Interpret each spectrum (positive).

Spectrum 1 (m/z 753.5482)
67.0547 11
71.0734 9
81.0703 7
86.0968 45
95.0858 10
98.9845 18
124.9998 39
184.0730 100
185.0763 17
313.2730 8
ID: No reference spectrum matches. No confident formula. By mass alone: 95.0858 C7H11+, 86.0968 C5H12N+, 81.0703 C6H9+, 67.0547 C5H7+. RT = 15.4 min

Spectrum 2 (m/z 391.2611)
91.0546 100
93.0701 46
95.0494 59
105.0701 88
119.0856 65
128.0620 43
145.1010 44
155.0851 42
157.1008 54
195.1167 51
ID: Best ion formula, uncertain: C27H35O2+. This ion alone may not settle the call. (p = 0.90). RT = 15.8 min.
Peaks:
  195.1167: C15H15+ (loss of C12H20O2)
  157.1008: C12H13+
  155.0851: C12H11+
  145.1010: C11H13+
  128.0620: C10H8+•
  119.0856: C9H11+
  105.0701: C8H9+
  95.0494: C6H7O+
  93.0701: C7H9+
  91.0546: C7H7+

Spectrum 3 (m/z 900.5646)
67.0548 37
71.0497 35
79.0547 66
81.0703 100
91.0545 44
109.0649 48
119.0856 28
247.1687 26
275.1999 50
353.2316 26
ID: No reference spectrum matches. No confident formula. By mass alone: 119.0856 C9H11+, 109.0649 C7H9O+, 91.0545 C7H7+, 81.0703 C6H9+, 79.0547 C6H7+, 71.0497 C4H7O+, 67.0548 C5H7+. RT = 15.9 min

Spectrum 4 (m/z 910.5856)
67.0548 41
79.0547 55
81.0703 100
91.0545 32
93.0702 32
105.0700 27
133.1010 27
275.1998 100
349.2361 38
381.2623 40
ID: Best ion formula, uncertain: C49H84NO14+. (p = 0.50). RT = 16.7 min.
Peaks:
  133.1010: C10H13+
  105.0700: C8H9+
  93.0702: C7H9+
  91.0545: C7H7+
  81.0703: C6H9+
  79.0547: C6H7+
  67.0548: C5H7+

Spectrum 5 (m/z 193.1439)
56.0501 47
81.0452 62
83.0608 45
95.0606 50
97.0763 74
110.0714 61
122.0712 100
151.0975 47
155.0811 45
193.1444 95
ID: Best ion formula, uncertain: C10H17N4+. The call may need more than this one scan. (p = 0.65). RT = 17.7 min.
Peaks:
  193.1444: C10H17N4+ (precursor)
  151.0975: C7H11N4+ (loss of C3H6)
  122.0712: C6H8N3+ (loss of C4H9N)
  110.0714: C5H8N3+ (loss of C5H9N)
  97.0763: C5H9N2+ (loss of C5H8N2)
  95.0606: C5H7N2+ (loss of C5H10N2)
  83.0608: C4H7N2+ (loss of C6H10N2)
  81.0452: C4H5N2+ (loss of C6H12N2)
  56.0501: C3H6N+ (loss of C7H11N3)

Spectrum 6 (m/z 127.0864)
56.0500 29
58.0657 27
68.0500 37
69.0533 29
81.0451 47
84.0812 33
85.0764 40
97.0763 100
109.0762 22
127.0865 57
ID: Ion C6H11N2O+, likely [M+H]+ of C6H10N2O; structure open. (p = 0.82). RT = 17.7 min.
Peaks:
  127.0865: C6H11N2O+ (precursor)
  109.0762: C6H9N2+ (loss of H2O)
  97.0763: C5H9N2+ (loss of CH2O)
  85.0764: C4H9N2+ (loss of C2H2O)
  84.0812: C5H10N+ (loss of HNCO)
  81.0451: C4H5N2+ (loss of C2H6O)
  68.0500: C4H6N+ (loss of C2H5NO)
  58.0657: C3H8N+ (loss of C3H3NO)
  56.0500: C3H6N+ (loss of C3H5NO)

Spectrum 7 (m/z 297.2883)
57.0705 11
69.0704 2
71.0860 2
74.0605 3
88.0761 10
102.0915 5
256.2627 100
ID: Best ion formula, uncertain: C18H37N2O+. RT = 18.1 min

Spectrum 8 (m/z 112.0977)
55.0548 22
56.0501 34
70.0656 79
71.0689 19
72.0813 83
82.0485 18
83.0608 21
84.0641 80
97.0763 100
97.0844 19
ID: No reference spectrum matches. No confident formula. RT = 19.1 min

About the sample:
Species: Arabidopsis thaliana
Mass spectrometer: Q Exactive
Method: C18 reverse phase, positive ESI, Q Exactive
Extract: methanol-water (1:1)
Treatment: wounding
Genotype: wild type (Col)
Setting: far-red enriched light
Time: 1 h after wounding
Material: leaves
Dataset: Athaliana WT mutant 0-6h positive mode
